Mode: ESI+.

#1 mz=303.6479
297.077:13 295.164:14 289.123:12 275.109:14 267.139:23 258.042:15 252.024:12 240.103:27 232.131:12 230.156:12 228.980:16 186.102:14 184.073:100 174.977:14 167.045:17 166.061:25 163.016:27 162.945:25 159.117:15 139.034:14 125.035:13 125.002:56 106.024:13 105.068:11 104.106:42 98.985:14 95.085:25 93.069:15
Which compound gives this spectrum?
Small ions: 95.085 C7H11+, 93.069 C7H9+. Observed at 7.5 min.

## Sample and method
Source: Homo sapiens
MS platform: maXis 4G
Preparation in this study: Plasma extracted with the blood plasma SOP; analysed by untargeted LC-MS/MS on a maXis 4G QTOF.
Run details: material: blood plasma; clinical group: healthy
Project: Nobel twin study blood plasma
